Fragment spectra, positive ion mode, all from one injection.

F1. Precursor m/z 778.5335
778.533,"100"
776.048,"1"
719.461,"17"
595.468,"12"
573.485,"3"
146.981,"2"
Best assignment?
Best ion formula, uncertain: C42H78NNaO8P+. Confidence 0.51. RT 338 s.
Annotated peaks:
- 146.981: C2H5NaO4P+
- 719.461: C39H69NaO8P+ (C3H9N lost)
- 778.533: precursor

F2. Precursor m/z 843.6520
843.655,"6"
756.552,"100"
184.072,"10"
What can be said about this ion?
C47H92N2O8P+; most likely C47H88NO8P as [M+NH4]+. No structure assigned. This scan alone may not settle the call. Confidence 0.73. RT 342 s.
Annotated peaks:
- 184.072: C5H15NO4P+
- 756.552: C42H79NO8P+ (C5H13N lost)
- 843.655: precursor

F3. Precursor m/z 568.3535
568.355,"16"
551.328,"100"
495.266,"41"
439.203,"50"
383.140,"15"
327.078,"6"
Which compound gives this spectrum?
C34H51NO4P+; most likely C34H47O4P as [M+NH4]+. No structure assigned. Confidence 0.90. RT 336 s.
Chance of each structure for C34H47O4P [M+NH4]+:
- bis(2,4-ditert-butylphenyl) phenyl phosphate, CC(C)(C)c1ccc(OP(=O)(Oc2ccccc2)Oc2ccc(C(C)(C)C)cc2C(C)(C)C)c(C(C)(C)C)c1 (22%)
- CC(C)(C)c1ccc(OP(=O)(Oc2ccc(C(C)(C)C)cc2)Oc2ccc(C(C)(C)C)cc2C(C)(C)C)cc1 (in silico) (12%)
- none of these (66%)
Annotated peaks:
- 327.078: C18H16O4P+
- 383.140: C22H24O4P+ (C12H27N lost)
- 439.203: C26H32O4P+ (C8H19N lost)
- 495.266: C30H40O4P+ (C4H11N lost)
- 551.328: C34H48O4P+ (NH3 lost)
- 568.355: precursor

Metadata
Source: Homo sapiens
Sample metadata: method: reversed-phase LC-MS, positive mode, QTOF; clinical group: scleroderma, low risk of PAH; treatment: peak exercise; material: plasma
Study: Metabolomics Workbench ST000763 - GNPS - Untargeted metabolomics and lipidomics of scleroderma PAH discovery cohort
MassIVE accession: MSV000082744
